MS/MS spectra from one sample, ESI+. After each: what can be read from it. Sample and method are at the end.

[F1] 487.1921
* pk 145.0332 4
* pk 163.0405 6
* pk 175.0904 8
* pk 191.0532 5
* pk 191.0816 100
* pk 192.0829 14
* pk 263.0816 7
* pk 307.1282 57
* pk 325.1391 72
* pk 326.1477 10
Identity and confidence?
Ion C21H31N2O11+, likely [M+H]+ of C21H30N2O11; structure open. Likely class: Diazanaphthalenes. Elutes at 3.2 min.
Annotated peaks: 163.0405 C9H7O3+; 191.0816 C10H11N2O2+; 263.0816 C16H11N2O2+; 325.1391 C15H21N2O6+; 326.1477 C12H24NO9+

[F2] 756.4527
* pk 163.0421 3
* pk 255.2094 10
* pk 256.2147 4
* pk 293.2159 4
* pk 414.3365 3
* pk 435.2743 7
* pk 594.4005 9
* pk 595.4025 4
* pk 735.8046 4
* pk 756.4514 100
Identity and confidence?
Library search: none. Formula: undetermined. Neutral losses: C6H10O5 to 594.4005. Elutes at 3.9 min.

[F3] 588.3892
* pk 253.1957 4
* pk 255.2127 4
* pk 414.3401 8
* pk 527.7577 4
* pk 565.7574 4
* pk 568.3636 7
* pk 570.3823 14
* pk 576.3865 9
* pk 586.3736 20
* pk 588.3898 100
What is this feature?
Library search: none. Tentative formulas, best first: C32H55NNaO7+ (62% of fragment height). Elutes at 4.3 min.

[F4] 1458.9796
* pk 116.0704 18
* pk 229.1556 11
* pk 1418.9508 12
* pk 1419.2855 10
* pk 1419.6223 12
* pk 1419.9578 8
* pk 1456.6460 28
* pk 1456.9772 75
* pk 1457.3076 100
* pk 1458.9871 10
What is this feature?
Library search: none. Formula: undetermined. By mass alone: 116.0704 C5H10NO2+. Elutes at 5.3 min.

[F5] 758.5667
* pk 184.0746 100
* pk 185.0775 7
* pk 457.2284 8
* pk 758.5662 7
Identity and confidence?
Likely the lipid PC 34:2 (C42H80NO8P, [M+H]+). Elutes at 9.9 min.
Annotated peaks: 184.0746 C5H15NO4P+; 758.5662 C42H81NO8P+ precursor

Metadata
Source given for the study: food metagenome
Acquired on: maXis
Extract: ethanol
Method: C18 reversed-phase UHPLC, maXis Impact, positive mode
Material: tomato
Time: Day 5
Study: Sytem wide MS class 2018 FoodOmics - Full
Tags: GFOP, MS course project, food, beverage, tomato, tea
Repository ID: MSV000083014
